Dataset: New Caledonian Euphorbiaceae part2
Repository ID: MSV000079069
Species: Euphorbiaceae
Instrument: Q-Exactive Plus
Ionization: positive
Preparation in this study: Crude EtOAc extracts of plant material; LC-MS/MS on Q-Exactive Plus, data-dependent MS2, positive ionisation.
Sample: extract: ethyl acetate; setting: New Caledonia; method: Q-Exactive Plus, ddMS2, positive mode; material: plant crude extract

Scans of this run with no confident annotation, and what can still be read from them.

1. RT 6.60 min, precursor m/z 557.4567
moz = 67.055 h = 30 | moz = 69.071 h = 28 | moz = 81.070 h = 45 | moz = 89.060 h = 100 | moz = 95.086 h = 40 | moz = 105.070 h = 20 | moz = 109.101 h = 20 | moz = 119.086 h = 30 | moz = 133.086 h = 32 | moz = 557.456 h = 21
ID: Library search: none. Formula: undetermined. Small ions: 119.086 C9H11+, 109.101 C8H13+, 105.070 C8H9+, 95.086 C7H11+, 89.060 C4H9O2+, 81.070 C6H9+, 69.071 C5H9+, 67.055 C5H7+. Possible markers: 89.060 (polyethylene glycol unit).

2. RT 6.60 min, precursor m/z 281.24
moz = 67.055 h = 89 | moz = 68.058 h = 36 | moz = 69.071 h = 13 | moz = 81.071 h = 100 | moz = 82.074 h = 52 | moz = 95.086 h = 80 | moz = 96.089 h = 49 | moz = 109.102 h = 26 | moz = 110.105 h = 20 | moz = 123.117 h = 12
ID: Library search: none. Formula: undetermined. Small ions: 81.071 C6H9+, 69.071 C5H9+, 67.055 C5H7+.

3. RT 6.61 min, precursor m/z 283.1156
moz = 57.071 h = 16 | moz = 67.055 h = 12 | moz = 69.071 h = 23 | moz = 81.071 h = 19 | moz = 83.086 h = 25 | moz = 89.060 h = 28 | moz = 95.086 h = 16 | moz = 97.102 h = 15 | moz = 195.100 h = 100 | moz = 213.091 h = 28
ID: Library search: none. Formula: undetermined. Small ions: 97.102 C7H13+, 95.086 C7H11+, 89.060 C4H9O2+, 83.086 C6H11+, 81.071 C6H9+, 69.071 C5H9+, 67.055 C5H7+, 57.071 C4H9+. Possible markers: 89.060 (polyethylene glycol unit).

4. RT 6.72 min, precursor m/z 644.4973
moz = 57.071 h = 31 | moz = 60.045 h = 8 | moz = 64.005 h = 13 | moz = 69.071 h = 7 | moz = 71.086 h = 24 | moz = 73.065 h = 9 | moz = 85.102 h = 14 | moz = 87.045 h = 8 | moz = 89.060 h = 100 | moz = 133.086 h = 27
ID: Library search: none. Formula: undetermined. Small ions: 89.060 C4H9O2+, 87.045 C4H7O2+, 85.102 C6H13+, 73.065 C4H9O+, 71.086 C5H11+, 69.071 C5H9+, 60.045 C2H6NO+, 57.071 C4H9+. Possible markers: 89.060 (polyethylene glycol unit).

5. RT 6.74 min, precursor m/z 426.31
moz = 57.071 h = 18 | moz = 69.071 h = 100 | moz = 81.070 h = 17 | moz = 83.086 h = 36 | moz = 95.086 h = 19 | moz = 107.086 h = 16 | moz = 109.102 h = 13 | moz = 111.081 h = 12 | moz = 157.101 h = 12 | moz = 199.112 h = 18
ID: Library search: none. Formula: undetermined. Small ions: 157.101 C12H13+, 109.102 C8H13+, 107.086 C8H11+, 95.086 C7H11+, 83.086 C6H11+, 81.070 C6H9+, 69.071 C5H9+, 57.071 C4H9+.

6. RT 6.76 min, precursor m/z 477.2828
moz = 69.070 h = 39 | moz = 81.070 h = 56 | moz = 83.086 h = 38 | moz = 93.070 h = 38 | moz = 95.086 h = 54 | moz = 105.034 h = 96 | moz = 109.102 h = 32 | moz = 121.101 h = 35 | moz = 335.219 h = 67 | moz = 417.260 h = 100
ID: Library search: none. Formula: undetermined. Small ions: 109.102 C8H13+, 95.086 C7H11+, 93.070 C7H9+, 83.086 C6H11+, 81.070 C6H9+, 69.070 C5H9+.

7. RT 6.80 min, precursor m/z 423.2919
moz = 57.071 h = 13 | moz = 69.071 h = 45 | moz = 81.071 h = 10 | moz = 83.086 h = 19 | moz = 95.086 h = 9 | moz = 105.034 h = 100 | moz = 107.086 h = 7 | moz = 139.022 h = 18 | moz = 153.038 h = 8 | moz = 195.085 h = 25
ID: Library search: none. Formula: undetermined. Small ions: 107.086 C8H11+, 95.086 C7H11+, 83.086 C6H11+, 81.071 C6H9+, 69.071 C5H9+, 57.071 C4H9+.

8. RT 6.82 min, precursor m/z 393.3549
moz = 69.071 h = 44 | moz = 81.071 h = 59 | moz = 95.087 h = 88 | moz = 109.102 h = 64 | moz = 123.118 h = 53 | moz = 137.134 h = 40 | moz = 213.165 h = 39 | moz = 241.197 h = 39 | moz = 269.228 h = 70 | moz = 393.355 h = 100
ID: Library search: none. Formula: undetermined. Small ions: 137.134 C10H17+, 123.118 C9H15+, 109.102 C8H13+, 95.087 C7H11+, 81.071 C6H9+, 69.071 C5H9+.

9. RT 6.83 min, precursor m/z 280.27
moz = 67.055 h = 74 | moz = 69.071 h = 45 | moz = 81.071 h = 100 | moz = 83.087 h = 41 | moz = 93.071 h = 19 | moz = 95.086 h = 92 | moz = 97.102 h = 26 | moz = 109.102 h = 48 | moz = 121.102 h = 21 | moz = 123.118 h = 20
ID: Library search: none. Formula: undetermined. Small ions: 69.071 C5H9+, 67.055 C5H7+.

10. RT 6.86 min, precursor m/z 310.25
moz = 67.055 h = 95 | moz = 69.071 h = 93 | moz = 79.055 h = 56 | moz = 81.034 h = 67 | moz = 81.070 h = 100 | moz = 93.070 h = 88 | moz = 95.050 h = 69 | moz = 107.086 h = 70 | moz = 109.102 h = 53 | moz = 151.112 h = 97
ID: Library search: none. Formula: undetermined. Small ions: 109.102 C8H13+, 107.086 C8H11+, 95.050 C6H7O+, 93.070 C7H9+, 81.070 C6H9+, 81.034 C5H5O+, 79.055 C6H7+, 69.071 C5H9+, 67.055 C5H7+.

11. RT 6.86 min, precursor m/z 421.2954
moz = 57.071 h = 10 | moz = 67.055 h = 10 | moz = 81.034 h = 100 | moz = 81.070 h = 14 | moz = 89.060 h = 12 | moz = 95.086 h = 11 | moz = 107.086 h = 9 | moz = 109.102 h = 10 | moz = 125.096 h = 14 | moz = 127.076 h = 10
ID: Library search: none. Formula: undetermined. Small ions: 109.102 C8H13+, 107.086 C8H11+, 95.086 C7H11+, 89.060 C4H9O2+, 81.070 C6H9+, 81.034 C5H5O+, 67.055 C5H7+, 57.071 C4H9+.

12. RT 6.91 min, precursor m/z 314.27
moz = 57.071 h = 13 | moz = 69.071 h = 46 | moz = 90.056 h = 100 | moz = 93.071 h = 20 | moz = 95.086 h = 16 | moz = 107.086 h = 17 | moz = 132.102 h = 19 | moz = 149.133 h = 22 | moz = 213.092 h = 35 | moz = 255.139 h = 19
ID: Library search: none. Formula: undetermined. Small ions: 107.086 C8H11+, 95.086 C7H11+, 93.071 C7H9+, 90.056 C3H8NO2+, 69.071 C5H9+, 57.071 C4H9+.

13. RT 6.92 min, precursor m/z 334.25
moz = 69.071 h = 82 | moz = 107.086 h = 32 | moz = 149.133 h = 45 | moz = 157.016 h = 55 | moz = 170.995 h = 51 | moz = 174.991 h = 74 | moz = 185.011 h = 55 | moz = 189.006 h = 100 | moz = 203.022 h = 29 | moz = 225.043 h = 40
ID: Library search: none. Formula: undetermined. Small ions: 149.133 C11H17+, 107.086 C8H11+, 69.071 C5H9+.

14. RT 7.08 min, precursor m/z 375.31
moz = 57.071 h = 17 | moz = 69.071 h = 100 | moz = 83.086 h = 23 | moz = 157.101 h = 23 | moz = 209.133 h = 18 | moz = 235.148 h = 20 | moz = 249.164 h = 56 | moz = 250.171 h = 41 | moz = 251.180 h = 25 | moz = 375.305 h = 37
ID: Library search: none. Formula: undetermined. Small ions: 157.101 C12H13+, 83.086 C6H11+, 69.071 C5H9+, 57.071 C4H9+.

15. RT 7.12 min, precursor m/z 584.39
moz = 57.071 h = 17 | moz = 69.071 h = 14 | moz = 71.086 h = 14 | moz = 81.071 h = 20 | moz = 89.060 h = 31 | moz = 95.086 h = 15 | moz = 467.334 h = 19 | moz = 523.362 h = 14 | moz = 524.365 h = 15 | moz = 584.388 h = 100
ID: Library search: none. Formula: undetermined. Small ions: 95.086 C7H11+, 89.060 C4H9O2+, 81.071 C6H9+, 71.086 C5H11+, 69.071 C5H9+, 57.071 C4H9+. Possible markers: 89.060 (polyethylene glycol unit).

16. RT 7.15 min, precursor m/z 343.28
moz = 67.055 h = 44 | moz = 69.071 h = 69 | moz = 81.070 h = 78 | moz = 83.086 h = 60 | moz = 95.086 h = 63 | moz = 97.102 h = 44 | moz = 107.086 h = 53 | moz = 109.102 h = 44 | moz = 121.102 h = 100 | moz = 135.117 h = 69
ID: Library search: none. Formula: undetermined. Small ions: 135.117 C10H15+, 109.102 C8H13+, 107.086 C8H11+, 97.102 C7H13+, 95.086 C7H11+, 83.086 C6H11+, 81.070 C6H9+, 69.071 C5H9+, 67.055 C5H7+.

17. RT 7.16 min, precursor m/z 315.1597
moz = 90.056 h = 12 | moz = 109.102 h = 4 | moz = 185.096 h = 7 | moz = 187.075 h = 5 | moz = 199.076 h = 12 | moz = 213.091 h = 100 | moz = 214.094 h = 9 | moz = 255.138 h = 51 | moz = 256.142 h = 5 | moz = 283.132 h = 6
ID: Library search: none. Formula: undetermined. Small ions: 90.056 C3H8NO2+.

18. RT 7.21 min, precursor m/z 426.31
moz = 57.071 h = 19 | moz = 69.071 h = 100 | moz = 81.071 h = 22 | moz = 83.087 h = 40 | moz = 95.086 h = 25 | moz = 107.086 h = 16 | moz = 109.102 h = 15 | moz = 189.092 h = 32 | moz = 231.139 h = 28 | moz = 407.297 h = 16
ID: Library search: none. Formula: undetermined. Small ions: 109.102 C8H13+, 107.086 C8H11+, 95.086 C7H11+, 83.087 C6H11+, 81.071 C6H9+, 69.071 C5H9+, 57.071 C4H9+.

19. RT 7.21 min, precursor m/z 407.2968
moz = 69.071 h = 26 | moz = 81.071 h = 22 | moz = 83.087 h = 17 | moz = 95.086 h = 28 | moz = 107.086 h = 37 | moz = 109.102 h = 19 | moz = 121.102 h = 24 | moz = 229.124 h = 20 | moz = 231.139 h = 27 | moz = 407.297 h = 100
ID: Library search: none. Formula: undetermined. Small ions: 109.102 C8H13+, 107.086 C8H11+, 95.086 C7H11+, 83.087 C6H11+, 81.071 C6H9+, 69.071 C5H9+.

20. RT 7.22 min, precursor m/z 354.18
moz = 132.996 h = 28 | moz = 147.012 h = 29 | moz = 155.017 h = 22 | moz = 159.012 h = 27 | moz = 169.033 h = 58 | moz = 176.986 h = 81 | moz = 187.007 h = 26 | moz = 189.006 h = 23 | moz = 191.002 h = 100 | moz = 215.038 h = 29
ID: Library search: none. Formula: undetermined.

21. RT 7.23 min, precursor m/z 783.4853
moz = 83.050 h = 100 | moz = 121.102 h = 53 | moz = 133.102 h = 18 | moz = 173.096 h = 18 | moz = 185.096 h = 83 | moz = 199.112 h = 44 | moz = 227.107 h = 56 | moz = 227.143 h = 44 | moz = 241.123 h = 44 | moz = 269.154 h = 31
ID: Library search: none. Formula: undetermined. Small ions: 133.102 C10H13+, 83.050 C5H7O+.

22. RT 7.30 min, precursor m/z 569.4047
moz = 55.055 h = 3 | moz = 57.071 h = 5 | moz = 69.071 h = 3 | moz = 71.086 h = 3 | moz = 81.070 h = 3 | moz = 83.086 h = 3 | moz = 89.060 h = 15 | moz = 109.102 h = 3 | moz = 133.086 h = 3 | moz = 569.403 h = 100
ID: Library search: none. Formula: undetermined. Small ions: 109.102 C8H13+, 89.060 C4H9O2+, 83.086 C6H11+, 81.070 C6H9+, 71.086 C5H11+, 69.071 C5H9+, 57.071 C4H9+, 55.055 C4H7+. Possible markers: 89.060 (polyethylene glycol unit).

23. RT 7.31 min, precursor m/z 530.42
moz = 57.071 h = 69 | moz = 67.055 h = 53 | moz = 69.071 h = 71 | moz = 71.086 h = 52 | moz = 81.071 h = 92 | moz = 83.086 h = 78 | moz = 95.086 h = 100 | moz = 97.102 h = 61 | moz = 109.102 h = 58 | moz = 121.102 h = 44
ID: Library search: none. Formula: undetermined. Small ions: 109.102 C8H13+, 97.102 C7H13+, 95.086 C7H11+, 83.086 C6H11+, 81.071 C6H9+, 71.086 C5H11+, 69.071 C5H9+, 67.055 C5H7+, 57.071 C4H9+.

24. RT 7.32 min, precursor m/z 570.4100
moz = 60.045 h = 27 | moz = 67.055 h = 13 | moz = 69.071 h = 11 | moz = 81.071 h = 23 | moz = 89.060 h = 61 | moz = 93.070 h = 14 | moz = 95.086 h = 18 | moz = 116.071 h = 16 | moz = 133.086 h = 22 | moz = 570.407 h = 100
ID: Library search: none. Formula: undetermined. Small ions: 116.071 C5H10NO2+, 95.086 C7H11+, 93.070 C7H9+, 89.060 C4H9O2+, 81.071 C6H9+, 69.071 C5H9+, 67.055 C5H7+, 60.045 C2H6NO+. Possible markers: 89.060 (polyethylene glycol unit).

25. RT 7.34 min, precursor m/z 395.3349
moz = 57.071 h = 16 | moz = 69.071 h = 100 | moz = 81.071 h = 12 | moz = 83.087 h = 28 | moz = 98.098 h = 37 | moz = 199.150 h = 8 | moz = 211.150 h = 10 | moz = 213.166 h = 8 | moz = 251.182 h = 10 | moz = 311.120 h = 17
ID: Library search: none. Formula: undetermined. Small ions: 98.098 C6H12N+, 83.087 C6H11+.

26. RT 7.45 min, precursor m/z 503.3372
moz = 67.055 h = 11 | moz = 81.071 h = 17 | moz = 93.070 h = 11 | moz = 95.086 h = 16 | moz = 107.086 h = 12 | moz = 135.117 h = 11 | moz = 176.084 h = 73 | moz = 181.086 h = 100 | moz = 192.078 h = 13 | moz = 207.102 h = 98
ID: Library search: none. Formula: undetermined. Small ions: 135.117 C10H15+, 107.086 C8H11+, 95.086 C7H11+, 93.070 C7H9+, 81.071 C6H9+, 67.055 C5H7+.

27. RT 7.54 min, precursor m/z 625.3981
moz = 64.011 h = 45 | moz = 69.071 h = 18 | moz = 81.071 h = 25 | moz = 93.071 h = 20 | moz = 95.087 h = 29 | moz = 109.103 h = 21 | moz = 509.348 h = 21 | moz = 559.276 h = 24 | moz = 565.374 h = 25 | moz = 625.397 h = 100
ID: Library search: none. Formula: undetermined. Small ions: 69.071 C5H9+.

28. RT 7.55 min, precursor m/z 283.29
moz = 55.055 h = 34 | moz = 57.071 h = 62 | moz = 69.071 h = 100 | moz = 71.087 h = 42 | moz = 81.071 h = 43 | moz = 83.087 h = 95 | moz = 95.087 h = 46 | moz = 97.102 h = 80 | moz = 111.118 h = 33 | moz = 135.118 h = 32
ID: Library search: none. Formula: undetermined. Small ions: 83.087 C6H11+, 81.071 C6H9+, 71.087 C5H11+, 69.071 C5H9+.

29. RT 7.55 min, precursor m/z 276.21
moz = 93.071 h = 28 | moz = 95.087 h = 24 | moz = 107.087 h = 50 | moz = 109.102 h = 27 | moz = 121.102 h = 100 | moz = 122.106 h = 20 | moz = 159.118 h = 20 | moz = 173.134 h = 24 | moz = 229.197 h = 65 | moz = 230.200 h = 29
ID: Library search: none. Formula: undetermined. Small ions: 173.134 C13H17+, 159.118 C12H15+, 109.102 C8H13+, 107.087 C8H11+, 95.087 C7H11+, 93.071 C7H9+.

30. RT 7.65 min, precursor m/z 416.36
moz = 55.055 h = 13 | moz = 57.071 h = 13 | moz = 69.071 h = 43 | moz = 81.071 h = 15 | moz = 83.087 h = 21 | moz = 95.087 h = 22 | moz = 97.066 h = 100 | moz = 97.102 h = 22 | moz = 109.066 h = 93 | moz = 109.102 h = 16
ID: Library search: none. Formula: undetermined. Small ions: 109.102 C8H13+, 109.066 C7H9O+, 97.102 C7H13+, 97.066 C6H9O+, 95.087 C7H11+, 83.087 C6H11+, 81.071 C6H9+, 69.071 C5H9+, 57.071 C4H9+, 55.055 C4H7+.

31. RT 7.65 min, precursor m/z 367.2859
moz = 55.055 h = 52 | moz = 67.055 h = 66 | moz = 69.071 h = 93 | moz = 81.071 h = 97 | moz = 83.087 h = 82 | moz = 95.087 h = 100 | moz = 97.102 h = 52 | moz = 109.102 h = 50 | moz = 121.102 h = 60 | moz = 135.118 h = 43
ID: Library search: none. Formula: undetermined. Small ions: 135.118 C10H15+, 109.102 C8H13+, 97.102 C7H13+, 95.087 C7H11+, 83.087 C6H11+, 81.071 C6H9+, 69.071 C5H9+, 67.055 C5H7+, 55.055 C4H7+.

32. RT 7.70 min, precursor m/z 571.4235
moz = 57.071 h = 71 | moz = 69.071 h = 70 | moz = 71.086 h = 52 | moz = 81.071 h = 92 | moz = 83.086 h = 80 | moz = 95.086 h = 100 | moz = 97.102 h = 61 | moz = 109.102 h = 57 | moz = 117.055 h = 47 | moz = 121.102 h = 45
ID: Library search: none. Formula: undetermined. Small ions: 117.055 C5H9O3+, 109.102 C8H13+, 97.102 C7H13+, 95.086 C7H11+, 83.086 C6H11+, 81.071 C6H9+, 71.086 C5H11+, 69.071 C5H9+, 57.071 C4H9+.

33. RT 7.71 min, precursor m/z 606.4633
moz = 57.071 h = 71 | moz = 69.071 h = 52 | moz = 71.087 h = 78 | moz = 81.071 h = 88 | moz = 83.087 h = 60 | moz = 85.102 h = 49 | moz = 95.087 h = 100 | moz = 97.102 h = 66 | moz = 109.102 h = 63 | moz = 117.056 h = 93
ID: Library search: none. Formula: undetermined. Small ions: 117.056 C5H9O3+, 109.102 C8H13+, 97.102 C7H13+, 95.087 C7H11+, 85.102 C6H13+, 83.087 C6H11+, 81.071 C6H9+, 71.087 C5H11+, 69.071 C5H9+, 57.071 C4H9+.

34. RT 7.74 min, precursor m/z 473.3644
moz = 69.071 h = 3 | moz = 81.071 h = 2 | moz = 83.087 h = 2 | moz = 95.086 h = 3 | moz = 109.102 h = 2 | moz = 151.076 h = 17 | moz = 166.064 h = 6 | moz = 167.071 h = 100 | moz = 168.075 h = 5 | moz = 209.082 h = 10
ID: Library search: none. Formula: undetermined.
